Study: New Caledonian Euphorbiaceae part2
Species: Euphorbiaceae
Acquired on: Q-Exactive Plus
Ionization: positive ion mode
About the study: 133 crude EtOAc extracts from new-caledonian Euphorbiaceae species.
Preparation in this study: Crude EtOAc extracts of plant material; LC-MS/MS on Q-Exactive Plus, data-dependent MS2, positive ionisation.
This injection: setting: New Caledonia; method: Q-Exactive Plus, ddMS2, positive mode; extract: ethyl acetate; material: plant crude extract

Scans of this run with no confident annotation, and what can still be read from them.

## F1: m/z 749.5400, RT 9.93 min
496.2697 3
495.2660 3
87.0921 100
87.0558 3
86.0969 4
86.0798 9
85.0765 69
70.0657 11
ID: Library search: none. No formula scored well. Low-mass fragments fit 87.0921 C4H11N2+, 85.0765 C4H9N2+, 70.0657 C4H8N+.

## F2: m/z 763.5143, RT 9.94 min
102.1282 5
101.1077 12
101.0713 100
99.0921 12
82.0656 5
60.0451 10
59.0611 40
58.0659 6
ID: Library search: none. No formula scored well. Low-mass fragments fit 101.1077 C5H13N2+, 101.0713 C4H9N2O+, 99.0921 C5H11N2+.

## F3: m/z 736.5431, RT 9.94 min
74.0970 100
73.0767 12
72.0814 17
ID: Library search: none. No formula scored well. Low-mass fragments fit 74.0970 C4H12N+, 73.0767 C3H9N2+, 72.0814 C4H10N+.

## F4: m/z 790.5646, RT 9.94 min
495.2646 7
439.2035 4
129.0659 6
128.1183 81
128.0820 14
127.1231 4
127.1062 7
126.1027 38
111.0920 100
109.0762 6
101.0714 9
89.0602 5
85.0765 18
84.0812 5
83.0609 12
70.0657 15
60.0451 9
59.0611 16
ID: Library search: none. No formula scored well. Low-mass fragments fit 129.0659 C5H9N2O2+, 128.1183 C6H14N3+, 128.0820 C5H10N3O+, 126.1027 C6H12N3+, 111.0920 C6H11N2+, 109.0762 C6H9N2+, 101.0714 C4H9N2O+, 85.0765 C4H9N2+, 83.0609 C4H7N2+, 70.0657 C4H8N+.

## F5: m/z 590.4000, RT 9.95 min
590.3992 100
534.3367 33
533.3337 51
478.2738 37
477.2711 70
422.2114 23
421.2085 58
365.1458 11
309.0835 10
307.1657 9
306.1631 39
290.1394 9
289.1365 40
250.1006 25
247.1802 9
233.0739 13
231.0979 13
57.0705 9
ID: Tentatively CCCCCCCCSc1nc(Nc2cc(C(C)(C)C)c(O)c(C(C)(C)C)c2)nc(SCCCCCCCC)n1 (C33H56N4OS2, [M+H]+). Class: Thioethers. The selected precursor is its M+1 isotope peak.

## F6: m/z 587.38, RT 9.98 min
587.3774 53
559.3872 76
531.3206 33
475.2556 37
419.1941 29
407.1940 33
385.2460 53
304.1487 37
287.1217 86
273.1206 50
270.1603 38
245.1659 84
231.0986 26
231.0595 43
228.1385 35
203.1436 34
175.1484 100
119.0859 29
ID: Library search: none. No formula scored well. Low-mass fragments fit 119.0859 C9H11+.

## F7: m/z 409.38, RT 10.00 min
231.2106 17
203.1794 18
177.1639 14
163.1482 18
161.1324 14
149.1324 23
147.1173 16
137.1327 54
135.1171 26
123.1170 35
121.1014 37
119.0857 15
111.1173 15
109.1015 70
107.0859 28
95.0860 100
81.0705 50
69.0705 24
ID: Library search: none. No formula scored well. Low-mass fragments fit 163.1482 C12H19+, 161.1324 C12H17+, 149.1324 C11H17+, 147.1173 C11H15+, 137.1327 C10H17+, 135.1171 C10H15+, 123.1170 C9H15+, 119.0857 C9H11+, 111.1173 C8H15+, 109.1015 C8H13+, 107.0859 C8H11+, 95.0860 C7H11+, 81.0705 C6H9+.

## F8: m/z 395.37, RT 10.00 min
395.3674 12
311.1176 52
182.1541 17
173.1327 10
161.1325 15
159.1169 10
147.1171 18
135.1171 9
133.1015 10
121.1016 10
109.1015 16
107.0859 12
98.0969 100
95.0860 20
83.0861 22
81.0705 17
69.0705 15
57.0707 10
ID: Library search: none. No formula scored well. Low-mass fragments fit 173.1327 C13H17+, 161.1325 C12H17+, 159.1169 C12H15+, 147.1171 C11H15+, 135.1171 C10H15+, 133.1015 C10H13+, 109.1015 C8H13+, 107.0859 C8H11+, 98.0969 C6H12N+, 95.0860 C7H11+, 83.0861 C6H11+, 81.0705 C6H9+, 69.0705 C5H9+.

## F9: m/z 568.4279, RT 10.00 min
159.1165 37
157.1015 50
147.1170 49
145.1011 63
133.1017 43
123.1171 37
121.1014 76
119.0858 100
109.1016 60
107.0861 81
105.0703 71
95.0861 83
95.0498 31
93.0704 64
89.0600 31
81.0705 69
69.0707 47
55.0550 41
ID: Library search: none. No formula scored well. Low-mass fragments fit 157.1015 C12H13+, 147.1170 C11H15+, 145.1011 C11H13+, 133.1017 C10H13+, 123.1171 C9H15+, 119.0858 C9H11+, 109.1016 C8H13+, 107.0861 C8H11+, 105.0703 C8H9+, 95.0861 C7H11+, 95.0498 C6H7O+, 93.0704 C7H9+, 89.0600 C4H9O2+, 81.0705 C6H9+.

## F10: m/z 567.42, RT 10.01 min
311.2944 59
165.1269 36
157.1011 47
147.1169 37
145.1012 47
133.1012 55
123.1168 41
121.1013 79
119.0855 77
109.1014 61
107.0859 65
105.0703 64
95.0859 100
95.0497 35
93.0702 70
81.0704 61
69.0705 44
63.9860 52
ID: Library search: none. No formula scored well. Low-mass fragments fit 157.1011 C12H13+, 147.1169 C11H15+, 145.1012 C11H13+, 133.1012 C10H13+, 123.1168 C9H15+, 119.0855 C9H11+, 109.1014 C8H13+, 107.0859 C8H11+, 105.0703 C8H9+, 95.0859 C7H11+, 95.0497 C6H7O+, 93.0702 C7H9+, 81.0704 C6H9+, 69.0705 C5H9+.

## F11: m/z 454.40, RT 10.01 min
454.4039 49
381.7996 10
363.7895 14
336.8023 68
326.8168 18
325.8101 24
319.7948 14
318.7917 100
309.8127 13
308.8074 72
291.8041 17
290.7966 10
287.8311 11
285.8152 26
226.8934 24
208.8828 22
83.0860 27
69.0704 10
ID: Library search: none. No formula scored well. Low-mass fragments fit 83.0860 C6H11+, 69.0704 C5H9+.

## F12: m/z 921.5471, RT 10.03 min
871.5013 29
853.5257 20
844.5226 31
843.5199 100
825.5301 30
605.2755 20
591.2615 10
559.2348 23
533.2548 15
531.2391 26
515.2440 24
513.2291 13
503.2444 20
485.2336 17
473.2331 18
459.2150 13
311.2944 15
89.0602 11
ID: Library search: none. No formula scored well. Low-mass fragments fit 89.0602 C4H9O2+.

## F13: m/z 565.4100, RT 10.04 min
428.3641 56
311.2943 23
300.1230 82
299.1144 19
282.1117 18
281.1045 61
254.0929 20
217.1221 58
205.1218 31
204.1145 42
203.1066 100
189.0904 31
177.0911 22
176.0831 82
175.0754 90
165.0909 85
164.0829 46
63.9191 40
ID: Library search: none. No formula scored well.

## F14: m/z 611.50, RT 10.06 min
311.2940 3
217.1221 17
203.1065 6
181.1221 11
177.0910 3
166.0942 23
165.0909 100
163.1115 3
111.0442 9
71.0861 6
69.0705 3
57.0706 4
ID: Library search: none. No formula scored well. Low-mass fragments fit 111.0442 C6H7O2+, 71.0861 C5H11+.

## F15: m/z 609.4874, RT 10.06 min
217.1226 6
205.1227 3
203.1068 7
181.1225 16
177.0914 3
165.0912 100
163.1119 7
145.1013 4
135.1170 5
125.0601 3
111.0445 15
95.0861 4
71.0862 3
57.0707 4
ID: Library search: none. No formula scored well. Low-mass fragments fit 163.1119 C11H15O+, 111.0445 C6H7O2+.

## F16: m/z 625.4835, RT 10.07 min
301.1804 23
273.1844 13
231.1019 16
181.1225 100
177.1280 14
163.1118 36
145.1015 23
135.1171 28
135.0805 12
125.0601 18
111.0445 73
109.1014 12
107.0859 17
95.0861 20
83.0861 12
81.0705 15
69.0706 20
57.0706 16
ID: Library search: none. No formula scored well. Low-mass fragments fit 163.1118 C11H15O+, 145.1015 C11H13+, 135.1171 C10H15+, 135.0805 C9H11O+, 125.0601 C7H9O2+, 111.0445 C6H7O2+, 109.1014 C8H13+, 107.0859 C8H11+, 95.0861 C7H11+, 83.0861 C6H11+, 81.0705 C6H9+.

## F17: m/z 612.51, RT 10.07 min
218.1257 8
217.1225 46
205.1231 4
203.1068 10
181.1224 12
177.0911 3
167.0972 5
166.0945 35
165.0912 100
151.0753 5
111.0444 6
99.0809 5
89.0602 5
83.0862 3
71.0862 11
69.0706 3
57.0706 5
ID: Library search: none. No formula scored well. Low-mass fragments fit 111.0444 C6H7O2+, 99.0809 C6H11O+, 89.0602 C4H9O2+.

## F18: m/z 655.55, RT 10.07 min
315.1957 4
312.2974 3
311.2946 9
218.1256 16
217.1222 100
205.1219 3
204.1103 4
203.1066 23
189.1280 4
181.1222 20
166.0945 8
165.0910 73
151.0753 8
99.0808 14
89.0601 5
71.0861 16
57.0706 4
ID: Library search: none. No formula scored well. Low-mass fragments fit 99.0808 C6H11O+, 71.0861 C5H11+.

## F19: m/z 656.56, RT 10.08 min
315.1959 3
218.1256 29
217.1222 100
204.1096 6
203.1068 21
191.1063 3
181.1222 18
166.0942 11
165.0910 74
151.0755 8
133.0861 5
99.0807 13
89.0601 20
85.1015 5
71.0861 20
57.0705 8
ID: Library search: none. No formula scored well. Low-mass fragments fit 133.0861 C6H13O3+, 99.0807 C6H11O+, 89.0601 C4H9O2+, 71.0861 C5H11+, 57.0705 C4H9+.

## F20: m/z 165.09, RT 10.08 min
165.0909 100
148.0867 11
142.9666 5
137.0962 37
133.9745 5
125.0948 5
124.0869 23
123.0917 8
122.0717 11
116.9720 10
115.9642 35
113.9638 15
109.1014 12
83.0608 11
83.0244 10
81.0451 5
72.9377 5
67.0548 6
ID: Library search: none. No formula scored well. Low-mass fragments fit 148.0867 C8H10N3+, 137.0962 C9H13O+, 124.0869 C6H10N3+, 123.0917 C7H11N2+, 122.0717 C6H8N3+, 109.1014 C8H13+, 67.0548 C5H7+.

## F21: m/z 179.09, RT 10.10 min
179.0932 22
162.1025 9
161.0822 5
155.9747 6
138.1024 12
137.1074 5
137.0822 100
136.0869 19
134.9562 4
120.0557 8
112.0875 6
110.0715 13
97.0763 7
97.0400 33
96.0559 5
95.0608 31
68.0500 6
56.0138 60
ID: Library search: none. No formula scored well. Low-mass fragments fit 137.0822 C6H9N4+, 112.0875 C5H10N3+, 110.0715 C5H8N3+, 97.0763 C5H9N2+, 97.0400 C4H5N2O+, 95.0608 C5H7N2+, 68.0500 C4H6N+.

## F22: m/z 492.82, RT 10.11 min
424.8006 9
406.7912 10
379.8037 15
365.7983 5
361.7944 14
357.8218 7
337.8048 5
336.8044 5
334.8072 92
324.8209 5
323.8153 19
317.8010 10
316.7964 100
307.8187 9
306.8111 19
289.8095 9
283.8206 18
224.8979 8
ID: Reads as inorganic or metal-containing ion.

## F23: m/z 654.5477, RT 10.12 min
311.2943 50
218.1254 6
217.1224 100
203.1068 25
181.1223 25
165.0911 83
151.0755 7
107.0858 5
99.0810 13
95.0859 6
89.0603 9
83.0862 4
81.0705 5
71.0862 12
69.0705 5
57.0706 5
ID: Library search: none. No formula scored well. Low-mass fragments fit 99.0810 C6H11O+, 95.0859 C7H11+, 89.0603 C4H9O2+, 81.0705 C6H9+.

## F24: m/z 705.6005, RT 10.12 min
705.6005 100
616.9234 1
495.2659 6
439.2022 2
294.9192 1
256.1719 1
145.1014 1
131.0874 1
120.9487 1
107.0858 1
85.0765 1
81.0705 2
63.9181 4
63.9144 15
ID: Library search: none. No formula scored well. Low-mass fragments fit 145.1014 C11H13+, 107.0858 C8H11+, 85.0765 C4H9N2+, 81.0705 C6H9+.

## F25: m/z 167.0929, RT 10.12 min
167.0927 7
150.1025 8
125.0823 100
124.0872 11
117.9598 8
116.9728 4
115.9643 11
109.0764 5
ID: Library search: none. No formula scored well. Low-mass fragments fit 125.0823 C5H9N4+, 124.0872 C6H10N3+, 109.0764 C6H9N2+.
